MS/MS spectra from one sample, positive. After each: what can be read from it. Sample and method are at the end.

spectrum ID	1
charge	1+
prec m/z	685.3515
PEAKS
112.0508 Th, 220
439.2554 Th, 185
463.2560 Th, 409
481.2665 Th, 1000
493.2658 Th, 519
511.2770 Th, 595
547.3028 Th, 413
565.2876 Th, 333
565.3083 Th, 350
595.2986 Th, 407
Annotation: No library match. Formula: undetermined. Low-mass fragments fit 112.0508 C4H6N3O+. tR 58 s.

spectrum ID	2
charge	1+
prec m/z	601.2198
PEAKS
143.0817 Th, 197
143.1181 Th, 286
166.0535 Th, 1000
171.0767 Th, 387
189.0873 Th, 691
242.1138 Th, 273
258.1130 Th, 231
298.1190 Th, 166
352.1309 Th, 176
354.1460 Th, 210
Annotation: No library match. Formula: undetermined. Low-mass fragments fit 171.0767 C7H11N2O3+, 143.1181 C7H15N2O+, 143.0817 C6H11N2O2+. tR 114 s.

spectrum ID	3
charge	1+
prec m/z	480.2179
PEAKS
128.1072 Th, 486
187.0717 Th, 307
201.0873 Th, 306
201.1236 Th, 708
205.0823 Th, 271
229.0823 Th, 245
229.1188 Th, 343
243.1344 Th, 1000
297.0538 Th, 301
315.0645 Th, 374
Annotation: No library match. Formula: undetermined. Low-mass fragments fit 128.1072 C7H14NO+. tR 64 s.

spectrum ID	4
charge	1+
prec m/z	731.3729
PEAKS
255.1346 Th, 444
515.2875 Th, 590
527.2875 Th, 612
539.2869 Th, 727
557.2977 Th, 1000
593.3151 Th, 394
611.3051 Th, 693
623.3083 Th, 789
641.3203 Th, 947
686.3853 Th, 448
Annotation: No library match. Formula: undetermined. tR 164 s.

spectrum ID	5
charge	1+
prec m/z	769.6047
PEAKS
115.0868 Th, 649 "C5H11N2O+"
116.0708 Th, 118 "C5H10NO2+"
133.0973 Th, 195 "C5H13N2O2+"
202.1188 Th, 422 "C8H16N3O3+"
220.1296 Th, 222 "C8H18N3O4+"
308.2590 Th, 322 "C19H34NO2+"
491.3593 Th, 121 "C26H51O8+"
527.3811 Th, 291 "C27H51N4O6+"
545.3915 Th, 94 "C27H53N4O7+"
769.6056 Th, 1000 "C42H81N4O8+ precursor"
Annotation: [M+H]+ of C42H80N4O8; a weak lead is CC(C)CCCCCCCCCCCC(=O)OC(CCCCCCCCCCCC(C)C)CC(=O)NCC(=O)NC(CO)C(=O)NC(CCCN)C(=O)O or something close to it. tR 449 s.
Structure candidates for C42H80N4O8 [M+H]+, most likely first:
- CC(C)CCCCCCCCCCCC(=O)OC(CCCCCCCCCCCC(C)C)CC(=O)NCC(=O)NC(CO)C(=O)NC(CCCN)C(=O)O, p=0.31
- none of these, p=0.69

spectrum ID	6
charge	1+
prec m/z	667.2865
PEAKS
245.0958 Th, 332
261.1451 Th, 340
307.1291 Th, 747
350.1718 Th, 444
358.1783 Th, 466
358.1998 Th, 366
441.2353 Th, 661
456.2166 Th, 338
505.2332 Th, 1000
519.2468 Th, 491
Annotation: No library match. Formula candidates: C35H43N2O11+ (92% of fragment height). Neutral losses: C6H10O5 to 505.2332. tR 89 s.

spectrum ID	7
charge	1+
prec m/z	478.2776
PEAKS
116.0707 Th, 379 "C5H10NO2+"
214.0536 Th, 445
229.1552 Th, 1000 "C11H21N2O3+"
249.1602 Th, 592 "C14H21N2O2+"
277.1552 Th, 734
279.1707 Th, 300
297.1813 Th, 298 "C15H25N2O4+ loss of C6H15NO5"
394.2344 Th, 734 "C20H32N3O5+ loss of CH8O4"
406.2343 Th, 279 "C21H32N3O5+ loss of H8O4"
424.2448 Th, 373 "C21H34N3O6+ loss of 3 H2O"
Annotation: Ion formula probably C21H40N3O9+. This scan alone may not settle the call. tR 100 s.

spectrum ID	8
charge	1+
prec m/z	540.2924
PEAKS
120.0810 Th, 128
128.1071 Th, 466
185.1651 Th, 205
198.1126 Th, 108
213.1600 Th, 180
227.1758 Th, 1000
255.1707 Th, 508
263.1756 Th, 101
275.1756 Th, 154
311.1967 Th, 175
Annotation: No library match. Formula candidates: C26H42N3O9+ (93% of fragment height). Low-mass fragments fit 128.1071 C7H14NO+. tR 223 s.

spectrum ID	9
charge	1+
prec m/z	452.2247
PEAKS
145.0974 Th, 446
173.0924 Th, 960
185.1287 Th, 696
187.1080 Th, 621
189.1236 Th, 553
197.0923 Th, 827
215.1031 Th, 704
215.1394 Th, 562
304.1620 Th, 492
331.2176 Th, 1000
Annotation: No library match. Formula: undetermined. Low-mass fragments fit 173.0924 C7H13N2O3+, 145.0974 C6H13N2O2+. tR 39 s.

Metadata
Organism: Mycobacterium sp. OK889
MS platform: Q Exactive
Medium: R2A
Strain: Mycobacterium sp. OK889
Material: culture supernatant
Extract: methanol-water (1:1)
Method: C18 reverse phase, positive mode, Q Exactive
Dataset: Populus trees 153 microbial isolates
Tags: Populus tree, Plant-microbiome
Repository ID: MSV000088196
